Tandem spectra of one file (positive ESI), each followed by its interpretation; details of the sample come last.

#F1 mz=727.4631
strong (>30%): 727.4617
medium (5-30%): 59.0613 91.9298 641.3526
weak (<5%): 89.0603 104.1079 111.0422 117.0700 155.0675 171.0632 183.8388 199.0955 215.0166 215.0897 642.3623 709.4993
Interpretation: Composition C37H68NaO12+; not identified further. Another ion of the same compound would help confirm this. RT 187 s.

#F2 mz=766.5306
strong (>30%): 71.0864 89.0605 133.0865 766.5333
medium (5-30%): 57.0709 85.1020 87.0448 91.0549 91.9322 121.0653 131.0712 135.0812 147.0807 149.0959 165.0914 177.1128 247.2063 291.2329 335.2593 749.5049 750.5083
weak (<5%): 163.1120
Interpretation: Tentatively CCCCCCCCCc1ccc(OCCOCCOCCOCCOCCOCCOCCOCCOCCOCCOCCOCCO)cc1 or a related isomer (C39H72O13, [M+NH4]+). Estimated probability 0.52. RT 186 s.
Candidates for C39H72O13 [M+NH4]+, with the chance of each: 0.33 CCCCCCCCCc1ccc(OCCOCCOCCOCCOCCOCCOCCOCCOCCOCCOCCOCCO)cc1; 0.04 CCCCCCC(C)(C)c1ccc(OCCOCCOCCOCCOCCOCCOCCOCCOCCOCCOCCOCCO)cc1; 0.63 none of these
Assigned peaks: 57.0709 C4H9+; 71.0864 C5H11+; 85.1020 C6H13+; 87.0448 C4H7O2+; 89.0605 C4H9O2+; 91.0549 C7H7+; 121.0653 C8H9O+; 131.0712 C6H11O3+; 133.0865 C6H13O3+; 135.0812 C9H11O+; 147.0807 C10H11O+; 149.0959 C10H13O+; 163.1120 C11H15O+; 165.0914 C10H13O2+; 177.1128 C8H17O4+; 247.2063 C17H27O+; 291.2329 C19H31O2+; 335.2593 C21H35O3+; 749.5049 C39H73O13+; 766.5333 C39H76NO13+ (precursor)

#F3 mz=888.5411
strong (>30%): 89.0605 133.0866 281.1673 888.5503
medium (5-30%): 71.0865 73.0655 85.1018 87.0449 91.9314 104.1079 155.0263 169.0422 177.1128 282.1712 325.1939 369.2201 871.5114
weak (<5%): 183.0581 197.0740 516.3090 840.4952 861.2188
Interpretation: By mass alone: 104.1079 C5H14NO+, 89.0605 C4H9O2+, 87.0449 C4H7O2+, 85.1018 C6H13+, 71.0865 C5H11+. No formula scored well. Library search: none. RT 186 s.

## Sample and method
Species: Homo sapiens
Mass spectrometer: Q-Exactive
Preparation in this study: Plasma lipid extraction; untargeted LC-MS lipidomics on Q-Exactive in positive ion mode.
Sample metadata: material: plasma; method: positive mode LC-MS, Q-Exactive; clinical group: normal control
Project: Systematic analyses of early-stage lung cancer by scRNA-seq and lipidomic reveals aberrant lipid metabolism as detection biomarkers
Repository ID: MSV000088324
